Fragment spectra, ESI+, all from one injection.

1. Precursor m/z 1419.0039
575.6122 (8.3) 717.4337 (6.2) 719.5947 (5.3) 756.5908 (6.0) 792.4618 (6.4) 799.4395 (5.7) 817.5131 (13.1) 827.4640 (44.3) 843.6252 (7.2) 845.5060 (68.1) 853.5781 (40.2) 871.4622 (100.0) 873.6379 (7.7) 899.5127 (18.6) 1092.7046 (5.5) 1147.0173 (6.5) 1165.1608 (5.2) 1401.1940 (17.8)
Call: Ion formula probably C77H146NO17P2+. Some main peaks are unassigned, so the spectrum may be mixed. RT = 3936 s

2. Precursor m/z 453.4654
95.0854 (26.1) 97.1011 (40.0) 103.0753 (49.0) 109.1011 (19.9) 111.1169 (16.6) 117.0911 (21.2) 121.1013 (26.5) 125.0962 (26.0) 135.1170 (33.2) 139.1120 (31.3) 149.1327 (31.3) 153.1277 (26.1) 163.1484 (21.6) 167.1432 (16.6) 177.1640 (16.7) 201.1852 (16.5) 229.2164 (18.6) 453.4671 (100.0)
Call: Ion formula probably C30H61O2+. Likely class: Fatty Acyls. RT = 3954 s.
Annotated peaks: 453.4671 C30H61O2+ precursor | 229.2164 C14H29O2+ | 201.1852 C12H25O2+ | 177.1640 C13H21+ | 167.1432 C11H19O+ | 163.1484 C12H19+ | 153.1277 C10H17O+ | 149.1327 C11H17+ | 139.1120 C9H15O+ | 135.1170 C10H15+ | 125.0962 C8H13O+ | 121.1013 C9H13+ | 117.0911 C6H13O2+ | 111.1169 C8H15+ | 109.1011 C8H13+ | 103.0753 C5H11O2+ | 97.1011 C7H13+ | 95.0854 C7H11+

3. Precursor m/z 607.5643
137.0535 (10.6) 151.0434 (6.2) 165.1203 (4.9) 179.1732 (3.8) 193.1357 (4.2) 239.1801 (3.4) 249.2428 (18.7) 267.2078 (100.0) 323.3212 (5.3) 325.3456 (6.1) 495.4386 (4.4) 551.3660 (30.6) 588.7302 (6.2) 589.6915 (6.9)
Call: The ion is C39H75O4+. This scan alone may not settle the call. RT = 3917 s

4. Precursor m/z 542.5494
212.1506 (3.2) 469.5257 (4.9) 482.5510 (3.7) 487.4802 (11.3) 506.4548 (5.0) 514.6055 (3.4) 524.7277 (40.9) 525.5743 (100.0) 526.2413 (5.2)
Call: Ion formula probably C34H72NO3+. This scan alone may not settle the call. Some main peaks are unassigned, so the spectrum may be mixed. RT = 3955 s

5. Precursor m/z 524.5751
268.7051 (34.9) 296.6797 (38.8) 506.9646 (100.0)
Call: Ion formula probably C35H74NO+. RT = 3946 s

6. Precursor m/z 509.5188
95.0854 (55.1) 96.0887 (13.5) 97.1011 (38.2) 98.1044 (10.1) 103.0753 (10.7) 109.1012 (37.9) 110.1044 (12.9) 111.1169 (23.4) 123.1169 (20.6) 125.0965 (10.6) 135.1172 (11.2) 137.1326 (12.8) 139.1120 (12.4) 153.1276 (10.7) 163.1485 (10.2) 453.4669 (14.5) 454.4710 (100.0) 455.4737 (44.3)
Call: Small ions: 163.1485 C12H19+, 153.1276 C10H17O+, 139.1120 C9H15O+, 137.1326 C10H17+, 135.1172 C10H15+, 125.0965 C8H13O+, 123.1169 C9H15+, 111.1169 C8H15+, 109.1012 C8H13+, 103.0753 C5H11O2+, 97.1011 C7H13+, 95.0854 C7H11+. RT = 3960 s

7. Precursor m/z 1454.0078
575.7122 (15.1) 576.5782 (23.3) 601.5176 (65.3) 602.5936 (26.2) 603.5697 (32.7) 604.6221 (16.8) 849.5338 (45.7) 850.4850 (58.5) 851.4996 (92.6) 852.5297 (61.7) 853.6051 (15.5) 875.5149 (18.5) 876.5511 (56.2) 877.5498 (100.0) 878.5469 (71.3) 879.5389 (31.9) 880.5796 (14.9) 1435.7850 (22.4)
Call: Ion formula probably C81H147O17P2+. Another ion of the same compound would help confirm this. Some main peaks are unassigned, so the spectrum may be mixed. RT = 3965 s

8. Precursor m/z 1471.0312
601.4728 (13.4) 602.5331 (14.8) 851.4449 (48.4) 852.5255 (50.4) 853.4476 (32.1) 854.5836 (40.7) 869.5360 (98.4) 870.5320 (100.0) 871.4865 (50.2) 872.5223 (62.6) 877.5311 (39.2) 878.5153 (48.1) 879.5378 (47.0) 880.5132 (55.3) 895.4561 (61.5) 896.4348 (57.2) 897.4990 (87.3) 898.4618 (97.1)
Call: Ion formula probably C81H150NO17P2+. This scan alone may not settle the call. Some main peaks are unassigned, so the spectrum may be mixed. RT = 3931 s

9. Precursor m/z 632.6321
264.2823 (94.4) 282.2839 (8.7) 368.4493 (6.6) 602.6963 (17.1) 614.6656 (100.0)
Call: The ion is C42H82NO2+. This scan alone may not settle the call. RT = 3938 s

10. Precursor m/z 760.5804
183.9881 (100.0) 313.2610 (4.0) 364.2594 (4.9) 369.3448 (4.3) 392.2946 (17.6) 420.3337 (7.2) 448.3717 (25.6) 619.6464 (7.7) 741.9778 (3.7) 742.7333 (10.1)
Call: Ion formula probably C42H83NO8P+. This scan alone may not settle the call. RT = 3924 s

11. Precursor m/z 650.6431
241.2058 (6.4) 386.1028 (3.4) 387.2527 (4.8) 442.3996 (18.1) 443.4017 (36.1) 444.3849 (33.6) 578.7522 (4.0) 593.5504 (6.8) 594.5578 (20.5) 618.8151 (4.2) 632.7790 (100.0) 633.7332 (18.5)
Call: Ion formula probably C42H84NO3+. This scan alone may not settle the call. RT = 3943 s

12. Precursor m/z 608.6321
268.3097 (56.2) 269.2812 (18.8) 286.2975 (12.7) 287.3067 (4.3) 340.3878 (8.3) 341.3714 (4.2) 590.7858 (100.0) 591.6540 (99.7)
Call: Likely inorganic or metal-containing ion. This scan alone may not settle the call. RT = 3937 s

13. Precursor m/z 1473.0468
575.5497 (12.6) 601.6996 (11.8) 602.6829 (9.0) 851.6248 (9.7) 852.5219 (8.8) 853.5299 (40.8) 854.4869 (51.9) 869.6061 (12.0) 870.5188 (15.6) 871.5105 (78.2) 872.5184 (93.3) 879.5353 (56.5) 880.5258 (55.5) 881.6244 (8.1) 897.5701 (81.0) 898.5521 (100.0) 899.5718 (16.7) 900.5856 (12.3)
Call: Ion formula probably C81H152NO17P2+. This scan alone may not settle the call. Some main peaks are unassigned, so the spectrum may be mixed. RT = 3962 s

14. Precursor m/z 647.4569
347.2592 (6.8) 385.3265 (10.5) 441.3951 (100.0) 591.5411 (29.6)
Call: The ion is C42H64O3P+. This scan alone may not settle the call. RT = 3936 s

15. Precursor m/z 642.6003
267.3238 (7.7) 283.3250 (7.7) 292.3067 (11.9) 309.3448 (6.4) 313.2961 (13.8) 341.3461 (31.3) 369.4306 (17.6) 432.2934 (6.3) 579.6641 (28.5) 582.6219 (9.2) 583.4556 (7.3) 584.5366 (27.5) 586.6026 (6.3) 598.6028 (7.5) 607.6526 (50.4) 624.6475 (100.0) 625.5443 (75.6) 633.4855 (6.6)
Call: Ion formula probably C39H80NO5+. RT = 3920 s

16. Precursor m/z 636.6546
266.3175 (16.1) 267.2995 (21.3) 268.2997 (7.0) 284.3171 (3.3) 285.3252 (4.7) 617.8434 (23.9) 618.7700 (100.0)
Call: Likely inorganic or metal-containing ion. This scan alone may not settle the call. RT = 3958 s

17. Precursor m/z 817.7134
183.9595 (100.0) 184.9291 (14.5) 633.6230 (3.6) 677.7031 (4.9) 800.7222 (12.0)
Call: Ion formula probably C47H98N2O6P+. This scan alone may not settle the call. Some main peaks are unassigned, so the spectrum may be mixed. RT = 3918 s

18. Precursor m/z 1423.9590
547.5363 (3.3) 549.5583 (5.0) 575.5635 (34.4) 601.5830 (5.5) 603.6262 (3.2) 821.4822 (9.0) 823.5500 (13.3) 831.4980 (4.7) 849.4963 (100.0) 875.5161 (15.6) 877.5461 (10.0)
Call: Ion formula probably C77H142NaO17P2+. This scan alone may not settle the call. Some main peaks are unassigned, so the spectrum may be mixed. RT = 3945 s

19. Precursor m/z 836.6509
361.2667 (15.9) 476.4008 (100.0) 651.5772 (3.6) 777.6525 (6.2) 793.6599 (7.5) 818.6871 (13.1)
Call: The ion is C49H91NO7P+. Likely class: Glycerophospholipids. This scan alone may not settle the call. RT = 3933 s.
Annotated peaks: 777.6525 C48H90O5P+ (CHNO2 lost)

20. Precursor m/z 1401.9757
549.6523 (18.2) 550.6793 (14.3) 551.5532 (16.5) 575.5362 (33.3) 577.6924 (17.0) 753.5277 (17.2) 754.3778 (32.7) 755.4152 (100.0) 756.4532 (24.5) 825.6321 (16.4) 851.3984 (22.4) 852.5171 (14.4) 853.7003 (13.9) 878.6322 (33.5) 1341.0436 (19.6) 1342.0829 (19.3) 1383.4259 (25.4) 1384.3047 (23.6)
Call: Ion formula probably C77H143O17P2+. Another ion of the same compound would help confirm this. Some main peaks are unassigned, so the spectrum may be mixed. RT = 3944 s

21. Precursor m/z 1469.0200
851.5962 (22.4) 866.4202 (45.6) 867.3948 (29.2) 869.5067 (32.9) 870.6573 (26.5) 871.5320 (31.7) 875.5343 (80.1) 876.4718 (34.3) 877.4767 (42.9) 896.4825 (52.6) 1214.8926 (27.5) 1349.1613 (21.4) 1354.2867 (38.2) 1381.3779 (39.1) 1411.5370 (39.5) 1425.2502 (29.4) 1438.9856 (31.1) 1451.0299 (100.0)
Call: Ion formula probably C81H148NO17P2+. This scan alone may not settle the call. Some main peaks are unassigned, so the spectrum may be mixed. RT = 3922 s

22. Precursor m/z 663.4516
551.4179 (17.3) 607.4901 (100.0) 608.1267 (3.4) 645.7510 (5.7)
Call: The ion is C42H64O4P+. This scan alone may not settle the call. Some main peaks are unassigned, so the spectrum may be mixed. RT = 3934 s

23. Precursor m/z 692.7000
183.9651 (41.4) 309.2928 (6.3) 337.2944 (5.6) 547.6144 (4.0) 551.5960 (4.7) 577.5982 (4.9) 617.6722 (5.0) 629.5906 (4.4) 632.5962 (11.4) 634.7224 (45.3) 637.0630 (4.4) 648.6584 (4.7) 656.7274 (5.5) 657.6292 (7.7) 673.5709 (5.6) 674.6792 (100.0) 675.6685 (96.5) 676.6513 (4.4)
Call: Likely inorganic or metal-containing ion. RT = 3939 s

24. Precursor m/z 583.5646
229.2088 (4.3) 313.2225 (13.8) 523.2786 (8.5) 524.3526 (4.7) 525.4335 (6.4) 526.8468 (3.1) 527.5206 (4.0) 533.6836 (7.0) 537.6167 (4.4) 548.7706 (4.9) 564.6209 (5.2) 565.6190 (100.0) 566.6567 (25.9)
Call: Ion formula probably C37H75O4+. This scan alone may not settle the call. RT = 3925 s

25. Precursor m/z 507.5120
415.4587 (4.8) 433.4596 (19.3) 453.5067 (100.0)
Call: Ion formula probably C34H67O2+. This scan alone may not settle the call. RT = 3954 s

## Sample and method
Organism: Homo sapiens
Instrument: LTQ Orbitrap Velos
Study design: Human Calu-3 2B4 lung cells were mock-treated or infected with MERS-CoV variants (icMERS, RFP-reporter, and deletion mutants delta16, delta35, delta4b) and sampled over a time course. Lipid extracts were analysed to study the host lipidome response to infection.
Time: 12 hours
Method: lipidomics, positive mode
Material: Calu-3 2B4 cells
Treatment: MERS-CoV delta16 mutant infection
Study: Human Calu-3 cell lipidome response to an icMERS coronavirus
